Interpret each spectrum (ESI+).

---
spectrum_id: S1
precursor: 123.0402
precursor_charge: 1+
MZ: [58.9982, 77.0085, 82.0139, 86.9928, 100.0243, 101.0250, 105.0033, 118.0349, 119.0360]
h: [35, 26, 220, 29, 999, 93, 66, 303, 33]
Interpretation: Probably not a sample metabolite as such: magnesium adduct ion, MgC4H7N2O+. Retention 0.2 min.

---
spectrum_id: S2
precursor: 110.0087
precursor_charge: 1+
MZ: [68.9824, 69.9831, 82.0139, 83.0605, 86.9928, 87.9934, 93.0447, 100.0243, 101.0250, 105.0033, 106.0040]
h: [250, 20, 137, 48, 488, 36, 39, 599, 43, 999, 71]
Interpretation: Probably not a sample metabolite as such: magnesium adduct ion, MgC3H4NO2+. Retention 0.2 min.

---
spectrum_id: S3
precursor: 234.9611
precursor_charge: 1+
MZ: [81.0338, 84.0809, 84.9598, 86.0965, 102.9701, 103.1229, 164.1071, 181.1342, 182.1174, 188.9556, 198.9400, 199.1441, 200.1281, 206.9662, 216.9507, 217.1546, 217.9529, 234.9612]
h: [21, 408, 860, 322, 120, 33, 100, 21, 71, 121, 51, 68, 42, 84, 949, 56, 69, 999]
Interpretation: Likely inorganic or metal-containing ion. This scan alone may not settle the call. Retention 0.2 min.

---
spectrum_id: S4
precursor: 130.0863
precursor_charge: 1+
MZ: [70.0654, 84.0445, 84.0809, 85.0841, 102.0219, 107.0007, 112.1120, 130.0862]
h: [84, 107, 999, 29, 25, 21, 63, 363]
label: ["C4H8N+ loss of C2H4O2", "C4H6NO+ loss of C2H6O", "C5H10N+ loss of CH2O2", null, null, null, null, "precursor"]
Interpretation: [M+H]+ of C6H11NO2; best candidate, uncertain: Pipecolic acid, O=C(O)C1CCCCN1. Retention 0.2 min.
Candidates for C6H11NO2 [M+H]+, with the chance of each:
- 0.68 Pipecolic acid, O=C(O)C1CCCCN1
- 0.32 something else

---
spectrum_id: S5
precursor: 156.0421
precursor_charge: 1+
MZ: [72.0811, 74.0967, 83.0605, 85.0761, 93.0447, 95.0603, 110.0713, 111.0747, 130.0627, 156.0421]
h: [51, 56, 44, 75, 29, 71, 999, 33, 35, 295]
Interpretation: Likely inorganic or metal-containing ion. This scan alone may not settle the call. Retention 0.2 min.

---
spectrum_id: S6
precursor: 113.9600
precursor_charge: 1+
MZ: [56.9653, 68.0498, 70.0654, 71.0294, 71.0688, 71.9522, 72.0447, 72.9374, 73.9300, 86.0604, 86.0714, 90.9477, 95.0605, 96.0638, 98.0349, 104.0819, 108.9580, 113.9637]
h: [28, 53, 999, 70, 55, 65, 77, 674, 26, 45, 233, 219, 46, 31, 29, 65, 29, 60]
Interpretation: Likely inorganic or metal-containing ion. This scan alone may not settle the call. Retention 0.2 min.

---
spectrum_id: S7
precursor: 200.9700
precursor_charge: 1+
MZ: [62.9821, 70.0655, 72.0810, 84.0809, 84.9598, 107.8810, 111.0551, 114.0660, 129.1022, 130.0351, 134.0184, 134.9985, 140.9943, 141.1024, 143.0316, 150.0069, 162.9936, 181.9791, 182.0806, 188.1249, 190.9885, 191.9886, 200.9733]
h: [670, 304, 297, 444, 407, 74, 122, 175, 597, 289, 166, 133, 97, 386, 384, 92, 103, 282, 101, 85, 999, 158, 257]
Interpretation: No confident match or formula. Retention 0.2 min.

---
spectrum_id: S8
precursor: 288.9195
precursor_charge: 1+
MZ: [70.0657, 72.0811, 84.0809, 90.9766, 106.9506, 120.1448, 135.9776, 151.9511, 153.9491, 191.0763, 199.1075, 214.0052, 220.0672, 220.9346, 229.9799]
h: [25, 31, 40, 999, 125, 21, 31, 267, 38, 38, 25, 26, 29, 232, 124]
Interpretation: Likely inorganic or metal-containing ion. Retention 0.2 min.

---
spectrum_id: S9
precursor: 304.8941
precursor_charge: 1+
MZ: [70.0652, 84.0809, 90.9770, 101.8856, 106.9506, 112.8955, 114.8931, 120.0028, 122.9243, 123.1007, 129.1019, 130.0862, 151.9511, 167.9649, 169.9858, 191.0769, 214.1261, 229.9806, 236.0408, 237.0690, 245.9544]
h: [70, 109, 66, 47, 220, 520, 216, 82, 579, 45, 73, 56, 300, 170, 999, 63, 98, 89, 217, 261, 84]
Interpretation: Likely inorganic or metal-containing ion. Retention 0.2 min.

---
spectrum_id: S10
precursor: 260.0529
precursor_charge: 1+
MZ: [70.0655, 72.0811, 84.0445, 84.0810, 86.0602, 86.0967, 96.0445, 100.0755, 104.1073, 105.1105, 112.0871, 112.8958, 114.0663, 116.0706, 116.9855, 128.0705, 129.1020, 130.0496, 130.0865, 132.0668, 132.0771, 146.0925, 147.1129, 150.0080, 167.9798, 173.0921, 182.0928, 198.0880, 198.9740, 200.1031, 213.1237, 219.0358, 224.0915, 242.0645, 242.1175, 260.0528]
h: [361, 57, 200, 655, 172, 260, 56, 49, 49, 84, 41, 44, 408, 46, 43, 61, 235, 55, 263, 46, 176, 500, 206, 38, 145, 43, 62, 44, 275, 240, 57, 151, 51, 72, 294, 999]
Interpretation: Best ion formula, uncertain: C11H11NNaO5+. This ion alone may not settle the call. Retention 0.3 min.

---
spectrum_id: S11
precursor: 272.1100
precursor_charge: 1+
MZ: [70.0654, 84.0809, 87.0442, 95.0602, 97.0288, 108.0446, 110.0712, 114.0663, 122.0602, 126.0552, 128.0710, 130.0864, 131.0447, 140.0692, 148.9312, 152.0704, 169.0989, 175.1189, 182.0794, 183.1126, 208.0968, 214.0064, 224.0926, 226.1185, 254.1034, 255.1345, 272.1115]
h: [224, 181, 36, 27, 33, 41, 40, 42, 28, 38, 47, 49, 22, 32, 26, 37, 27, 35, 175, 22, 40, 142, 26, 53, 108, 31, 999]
label: ["C4H8N+", "C5H10N+ loss of C5H9NaO6", "C4H7O2+ loss of C6H12NNaO4", null, "C5H5O2+ loss of C5H14NNaO4", "C6H6NO+ loss of C4H13NaO5", null, null, "C7H8NO+ loss of C3H11NaO5", "C6H8NO2+ loss of C4H11NaO4", "C6H10NO2+ loss of C4H9NaO4", "C6H12NO2+ loss of C4H7NaO4", null, "C5H11NNaO2+ loss of C5H8O4", null, "C8H10NO2+ loss of C2H9NaO4", null, null, "C7H13NNaO3+ loss of C3H6O3", null, null, null, null, null, null, null, "precursor"]
Interpretation: Best ion formula, uncertain: C10H19NNaO6+. This ion alone may not settle the call. Retention 0.3 min.

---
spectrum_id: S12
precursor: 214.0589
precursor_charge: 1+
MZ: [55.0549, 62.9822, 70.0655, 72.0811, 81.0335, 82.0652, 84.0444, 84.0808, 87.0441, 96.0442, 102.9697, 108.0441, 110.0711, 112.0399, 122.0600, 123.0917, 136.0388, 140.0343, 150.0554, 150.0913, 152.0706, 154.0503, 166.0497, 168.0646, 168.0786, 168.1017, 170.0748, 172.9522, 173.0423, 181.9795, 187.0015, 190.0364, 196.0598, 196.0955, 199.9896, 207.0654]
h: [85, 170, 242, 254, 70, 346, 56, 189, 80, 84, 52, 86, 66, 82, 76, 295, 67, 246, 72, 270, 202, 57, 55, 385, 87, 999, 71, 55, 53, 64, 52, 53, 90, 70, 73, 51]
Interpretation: Best ion formula, uncertain: C6H13KN3O3+. This scan alone may not settle the call. Retention 0.3 min.

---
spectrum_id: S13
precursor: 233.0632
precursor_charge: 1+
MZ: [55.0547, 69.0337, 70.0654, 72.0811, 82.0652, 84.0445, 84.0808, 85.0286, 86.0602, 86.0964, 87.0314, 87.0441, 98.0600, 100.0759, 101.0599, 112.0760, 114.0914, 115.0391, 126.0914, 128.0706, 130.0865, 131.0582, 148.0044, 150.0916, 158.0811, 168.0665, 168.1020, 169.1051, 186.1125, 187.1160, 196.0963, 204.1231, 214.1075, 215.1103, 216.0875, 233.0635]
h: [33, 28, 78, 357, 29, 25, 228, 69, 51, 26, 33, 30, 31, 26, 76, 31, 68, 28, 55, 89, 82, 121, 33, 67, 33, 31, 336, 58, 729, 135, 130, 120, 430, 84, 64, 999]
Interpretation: Low-mass fragments fit 128.0706 C6H10NO2+, 101.0599 C5H9O2+, 86.0602 C4H8NO+, 70.0654 C4H8N+. Retention 0.3 min.

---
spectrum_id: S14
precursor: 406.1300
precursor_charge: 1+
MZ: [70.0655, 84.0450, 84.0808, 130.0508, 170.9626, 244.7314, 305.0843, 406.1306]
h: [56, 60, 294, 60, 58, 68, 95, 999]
label: ["C4H8N+", "C4H6NO+", "C5H10N+", "C5H8NO3+", null, null, "C10H18NaO9+ loss of C4H7NO2", "precursor"]
Interpretation: Best ion formula, uncertain: C14H25NNaO11+. This scan alone may not settle the call. Retention 0.3 min.
Candidates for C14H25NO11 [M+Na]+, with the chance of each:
- 0.22 Glycan Lacto-N-biose, CC(=O)NC1C(O)OC(CO)C(O)C1OC1OC(CO)C(O)C(O)C1O
- 0.08 beta-GalpNAc-(1->2)-Galp, CC(=O)NC1C(OC2C(O)OC(CO)C(O)C2O)OC(CO)C(O)C1O
- 0.06 GlcNAcbeta1-3Galbeta, CC(=O)NC1C(OC2C(O)C(O)OC(CO)C2O)OC(CO)C(O)C1O
- 0.05 Gal.beta.1-4GlcNAc, CC(=O)NC1C(O)OC(CO)C(OC2OC(CO)C(O)C(O)C2O)C1O
- 0.03 CC(=O)NC1C(OCC(=O)C(O)C(O)C(O)CO)OC(CO)C(O)C1O
- 0.56 something else

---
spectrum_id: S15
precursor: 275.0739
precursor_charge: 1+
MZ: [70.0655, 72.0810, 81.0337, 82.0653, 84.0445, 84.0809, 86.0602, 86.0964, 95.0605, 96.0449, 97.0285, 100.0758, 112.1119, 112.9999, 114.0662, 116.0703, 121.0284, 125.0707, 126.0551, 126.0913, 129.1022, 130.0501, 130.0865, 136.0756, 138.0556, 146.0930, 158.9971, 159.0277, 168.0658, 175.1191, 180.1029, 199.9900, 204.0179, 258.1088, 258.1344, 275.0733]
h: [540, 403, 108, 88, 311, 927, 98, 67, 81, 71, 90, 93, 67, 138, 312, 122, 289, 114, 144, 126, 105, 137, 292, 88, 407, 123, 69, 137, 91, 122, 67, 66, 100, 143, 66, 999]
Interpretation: Low-mass fragments fit 168.0658 C8H10NO3+, 138.0556 C7H8NO2+, 130.0501 C5H8NO3+, 126.0551 C6H8NO2+, 125.0707 C6H9N2O+, 116.0703 C5H10NO2+, 114.0662 C4H8N3O+, 100.0758 C5H10NO+, 97.0285 C5H5O2+, 96.0449 C5H6NO+, 95.0605 C5H7N2+, 86.0602 C4H8NO+, 84.0809 C5H10N+, 84.0445 C4H6NO+, 82.0653 C5H8N+, 81.0337 C5H5O+, 72.0810 C4H10N+, 70.0655 C4H8N+. Commonly read as 84.0809 (lysine or pipecolate immonium), 84.0445 (glutamate or glutamine fragment), 70.0655 (proline immonium), though other structures fit. Retention 0.3 min.

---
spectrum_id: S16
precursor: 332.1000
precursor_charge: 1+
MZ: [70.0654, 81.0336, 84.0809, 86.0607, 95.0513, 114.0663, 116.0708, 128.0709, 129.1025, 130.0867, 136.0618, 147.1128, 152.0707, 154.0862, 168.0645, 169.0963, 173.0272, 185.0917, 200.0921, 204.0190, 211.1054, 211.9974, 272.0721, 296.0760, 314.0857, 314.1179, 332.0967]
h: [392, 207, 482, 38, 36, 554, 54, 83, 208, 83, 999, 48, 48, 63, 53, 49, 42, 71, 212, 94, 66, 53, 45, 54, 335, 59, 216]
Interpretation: Low-mass fragments fit 154.0862 C8H12NO2+, 136.0618 C5H6N5+, 130.0867 C6H12NO2+, 129.1025 C6H13N2O+, 128.0709 C6H10NO2+, 116.0708 C5H10NO2+, 114.0663 C4H8N3O+, 84.0809 C5H10N+, 81.0336 C5H5O+, 70.0654 C4H8N+. Commonly read as 136.0618 (protonated adenine), 84.0809 (lysine or pipecolate immonium), 70.0654 (proline immonium), though other structures fit. Formula candidates: C14H14N5O5+, score 0.18. Retention 0.3 min.

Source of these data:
Species: Rattus norvegicus
Instrument: Q Exactive
Run details: material: cecum; setting: site MI; extract: 50% MeOH; method: C18 reverse phase, positive mode, Q Exactive
Study: CMI - SEED - Cecum Metabolomics
Tags: rat, cecum, SEED, CMI
